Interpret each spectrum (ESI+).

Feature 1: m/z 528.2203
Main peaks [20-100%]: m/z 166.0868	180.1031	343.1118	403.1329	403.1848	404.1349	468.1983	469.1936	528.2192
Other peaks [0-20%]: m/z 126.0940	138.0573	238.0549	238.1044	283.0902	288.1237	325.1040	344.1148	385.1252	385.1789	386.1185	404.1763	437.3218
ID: Mass differences fit C2H4O2 to 468.1983. Fragments: 403.1848 C25H27N2OS+, 166.0868 C9H12NO2+. Ion formula probably C27H34N3O6S+. Observed at 365 s.

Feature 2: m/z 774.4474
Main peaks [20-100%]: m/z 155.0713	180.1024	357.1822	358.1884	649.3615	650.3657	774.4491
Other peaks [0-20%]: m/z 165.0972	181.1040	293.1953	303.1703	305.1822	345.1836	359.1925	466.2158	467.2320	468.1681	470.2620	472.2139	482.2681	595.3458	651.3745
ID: Small ions: 155.0713 C8H11O3+. Formula: undetermined. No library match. Observed at 371 s.

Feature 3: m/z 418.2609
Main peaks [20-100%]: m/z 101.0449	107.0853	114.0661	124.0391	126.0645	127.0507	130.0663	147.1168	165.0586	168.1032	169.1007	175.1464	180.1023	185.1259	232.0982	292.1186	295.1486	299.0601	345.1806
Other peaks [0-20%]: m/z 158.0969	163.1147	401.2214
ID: Small ions: 127.0507 C5H7N2O2+, 114.0661 C4H8N3O+, 107.0853 C8H11+. Formula: undetermined. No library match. Observed at 372 s.

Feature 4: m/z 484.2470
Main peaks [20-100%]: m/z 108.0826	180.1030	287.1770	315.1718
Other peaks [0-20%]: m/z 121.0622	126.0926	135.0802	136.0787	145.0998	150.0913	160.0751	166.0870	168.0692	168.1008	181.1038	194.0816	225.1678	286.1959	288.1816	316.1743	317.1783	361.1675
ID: C26H34N3O6+; most likely C26H33N3O6 as [M+H]+. No structure assigned. Observed at 372 s.

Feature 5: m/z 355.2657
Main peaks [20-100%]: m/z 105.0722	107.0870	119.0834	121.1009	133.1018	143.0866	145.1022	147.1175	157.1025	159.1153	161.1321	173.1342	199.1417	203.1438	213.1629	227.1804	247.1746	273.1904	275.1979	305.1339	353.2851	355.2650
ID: Assigned ions: 145.1022 C11H13+, 133.1018 C10H13+, 107.0870 C8H11+. The ion is C24H35O2+. Observed at 376 s.

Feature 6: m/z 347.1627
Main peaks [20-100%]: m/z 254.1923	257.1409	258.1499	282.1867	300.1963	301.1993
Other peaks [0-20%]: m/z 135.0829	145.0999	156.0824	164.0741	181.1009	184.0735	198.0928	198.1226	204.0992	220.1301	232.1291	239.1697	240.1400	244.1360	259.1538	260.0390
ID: Small ions: 156.0824 C11H10N+. Formula: undetermined. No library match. Observed at 385 s.

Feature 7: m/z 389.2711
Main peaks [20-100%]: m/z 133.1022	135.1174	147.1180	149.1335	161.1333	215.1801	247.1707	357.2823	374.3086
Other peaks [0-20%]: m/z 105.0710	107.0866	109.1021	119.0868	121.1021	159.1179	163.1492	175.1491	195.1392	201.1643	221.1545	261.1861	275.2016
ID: Main product ions: 247.1707 C16H23O2+, 215.1801 C16H23+, 161.1333 C12H17+, 147.1180 C11H15+. The ion is C24H37O4+. Likely class: Steroids and steroid derivatives. Observed at 388 s.

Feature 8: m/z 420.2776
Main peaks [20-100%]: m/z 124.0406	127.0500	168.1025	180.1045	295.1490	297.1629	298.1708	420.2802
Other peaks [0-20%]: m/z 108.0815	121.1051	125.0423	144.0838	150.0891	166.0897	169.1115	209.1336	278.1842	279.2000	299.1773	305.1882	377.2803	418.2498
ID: Main product ions: 209.1336 C16H17+, 168.1025 C9H14NO2+, 124.0406 C6H6NO2+, 108.0815 C7H10N+. Ion formula probably C24H38NO5+. Observed at 392 s.

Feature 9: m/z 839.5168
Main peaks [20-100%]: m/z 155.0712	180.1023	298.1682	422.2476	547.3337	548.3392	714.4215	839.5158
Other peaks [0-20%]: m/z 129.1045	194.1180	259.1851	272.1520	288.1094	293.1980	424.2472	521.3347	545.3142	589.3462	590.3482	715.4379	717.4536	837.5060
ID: Small ions: 155.0712 C8H11O3+. Formula: undetermined. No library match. Observed at 394 s.

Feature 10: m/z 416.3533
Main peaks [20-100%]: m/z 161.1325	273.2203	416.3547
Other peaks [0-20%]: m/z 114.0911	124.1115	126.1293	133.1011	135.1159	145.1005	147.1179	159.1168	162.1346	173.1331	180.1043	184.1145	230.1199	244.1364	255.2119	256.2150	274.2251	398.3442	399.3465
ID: [M+H]+ of C27H45NO2; best candidate, uncertain: Tomatidine, CC1CCC2(NC1)OC1CC3C4CCC5CC(O)CCC5(C)C4CCC3(C)C1C2C. Likely class: Steroids and steroid derivatives. A better scan would help confirm this. Observed at 405 s.
Candidates for C27H45NO2 [M+H]+, with the chance of each: 52% Tomatidine, CC1CCC2(NC1)OC1CC3C4CCC5CC(O)CCC5(C)C4CCC3(C)C1C2C | 5% C=C(CN)CCC1OC2CC3C4CCC5CC(O)CCC5(C)C4CCC3(C)C2C1C | 4% Teinemine, CC1CCC(C(C)C2C(O)CC3C4CC=C5CC(O)CCC5(C)C4CCC32C)NC1 | 39% none of these

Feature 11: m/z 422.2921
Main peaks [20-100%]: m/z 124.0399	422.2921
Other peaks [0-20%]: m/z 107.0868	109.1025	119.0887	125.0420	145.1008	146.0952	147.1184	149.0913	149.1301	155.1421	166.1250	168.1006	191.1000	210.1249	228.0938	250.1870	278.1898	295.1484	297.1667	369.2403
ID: Small ions: 147.1184 C11H15+, 107.0868 C8H11+. Formula: undetermined. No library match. Observed at 411 s.

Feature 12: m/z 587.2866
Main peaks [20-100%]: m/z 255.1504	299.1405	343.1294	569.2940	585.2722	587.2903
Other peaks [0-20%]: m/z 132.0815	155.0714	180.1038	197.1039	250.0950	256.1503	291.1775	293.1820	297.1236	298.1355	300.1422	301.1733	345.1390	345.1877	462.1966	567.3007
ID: Small ions: 155.0714 C8H11O3+, 132.0815 C9H10N+. Formula: undetermined. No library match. Observed at 411 s.

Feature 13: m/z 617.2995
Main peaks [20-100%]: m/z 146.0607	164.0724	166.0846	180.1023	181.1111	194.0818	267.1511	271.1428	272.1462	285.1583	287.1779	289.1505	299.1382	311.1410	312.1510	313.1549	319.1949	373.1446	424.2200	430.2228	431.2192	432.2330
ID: C34H41N4O7+; most likely C34H40N4O7 as [M+H]+. No structure assigned. A better scan would help confirm this. Observed at 413 s.

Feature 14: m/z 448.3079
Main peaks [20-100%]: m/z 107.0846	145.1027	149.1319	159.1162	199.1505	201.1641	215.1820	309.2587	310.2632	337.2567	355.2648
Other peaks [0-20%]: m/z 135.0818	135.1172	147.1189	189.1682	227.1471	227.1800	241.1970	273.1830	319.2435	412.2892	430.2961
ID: Mass differences fit H2O to 430.2961. C26H42NO5+; most likely C26H41NO5 as [M+H]+. No structure assigned. Likely class: Steroids and steroid derivatives. Observed at 416 s.
Candidates for C26H41NO5 [M+H]+, with the chance of each: 12% CC(CCC(=O)NCC(=O)O)C1CCC2C3CCC4CC(O)CCC4(C)C3CC(=O)C12C (in silico) | 88% none of these

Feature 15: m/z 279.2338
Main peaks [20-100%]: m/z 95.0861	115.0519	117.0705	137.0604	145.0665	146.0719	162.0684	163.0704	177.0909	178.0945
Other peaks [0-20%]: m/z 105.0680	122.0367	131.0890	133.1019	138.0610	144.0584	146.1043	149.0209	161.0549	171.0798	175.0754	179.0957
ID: Main product ions: 137.0604 C8H9O2+, 117.0705 C9H9+, 95.0861 C7H11+. Ion formula probably C18H31O2+. Much of the strong signal is not assigned to this ion. Observed at 430 s.

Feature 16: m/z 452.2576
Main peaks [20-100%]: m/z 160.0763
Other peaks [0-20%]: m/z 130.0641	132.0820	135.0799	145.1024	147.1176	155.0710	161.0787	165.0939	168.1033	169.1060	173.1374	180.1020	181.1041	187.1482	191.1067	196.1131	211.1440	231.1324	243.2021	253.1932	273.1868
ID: Assigned ions: 180.1020 C10H14NO2+, 160.0763 C10H10NO+. Ion formula probably C26H34N3O4+. Observed at 434 s.

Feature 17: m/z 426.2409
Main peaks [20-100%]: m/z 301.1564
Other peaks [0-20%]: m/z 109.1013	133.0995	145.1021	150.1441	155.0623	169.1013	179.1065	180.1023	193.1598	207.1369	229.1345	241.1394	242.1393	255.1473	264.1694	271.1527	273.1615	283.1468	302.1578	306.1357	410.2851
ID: Small ions: 145.1021 C11H13+, 109.1013 C8H13+. Formula: undetermined. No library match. Observed at 435 s.

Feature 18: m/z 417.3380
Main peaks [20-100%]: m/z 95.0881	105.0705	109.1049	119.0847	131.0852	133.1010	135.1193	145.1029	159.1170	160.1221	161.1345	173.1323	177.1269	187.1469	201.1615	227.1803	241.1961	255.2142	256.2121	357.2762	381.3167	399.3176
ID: Mass differences fit 2 H2O to 381.3167. The ion is C27H45O3+. A better scan would help confirm this. Observed at 439 s.

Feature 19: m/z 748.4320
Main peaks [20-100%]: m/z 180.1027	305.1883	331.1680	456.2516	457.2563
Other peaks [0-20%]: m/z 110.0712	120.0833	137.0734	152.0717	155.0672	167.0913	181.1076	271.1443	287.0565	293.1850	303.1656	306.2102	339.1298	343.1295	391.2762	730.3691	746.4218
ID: Small ions: 152.0717 C8H10NO2+, 110.0712 C5H8N3+. Formula: undetermined. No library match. Observed at 440 s.

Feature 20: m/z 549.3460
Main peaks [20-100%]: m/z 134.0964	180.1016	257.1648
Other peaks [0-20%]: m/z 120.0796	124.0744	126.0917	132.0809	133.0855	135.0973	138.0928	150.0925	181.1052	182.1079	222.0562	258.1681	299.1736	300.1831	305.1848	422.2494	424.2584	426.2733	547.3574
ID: Small ions: 150.0925 C9H12NO+, 134.0964 C9H12N+. Formula: undetermined. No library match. Observed at 441 s.

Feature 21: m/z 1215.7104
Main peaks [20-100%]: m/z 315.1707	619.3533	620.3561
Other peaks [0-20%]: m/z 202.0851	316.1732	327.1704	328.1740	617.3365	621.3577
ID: Ion formula probably C66H96N8NaO12+. Much of the strong signal is not assigned to this ion. Observed at 450 s.

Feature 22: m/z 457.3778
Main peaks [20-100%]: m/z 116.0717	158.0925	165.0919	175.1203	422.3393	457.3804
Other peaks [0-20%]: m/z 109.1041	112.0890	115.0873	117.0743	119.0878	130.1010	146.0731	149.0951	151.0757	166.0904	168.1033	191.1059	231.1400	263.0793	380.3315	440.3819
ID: Mass differences fit H2O + NH3 to 422.3393. Small ions: 158.0925 C6H12N3O2+, 116.0717 C5H10NO2+, 115.0873 C5H11N2O+. Formula: undetermined. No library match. Observed at 457 s.

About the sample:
Source: Homo sapiens
MS platform: maXis
Study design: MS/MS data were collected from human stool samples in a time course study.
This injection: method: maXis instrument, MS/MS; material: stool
Data set: Human Stool Study from Human Stool
Accession: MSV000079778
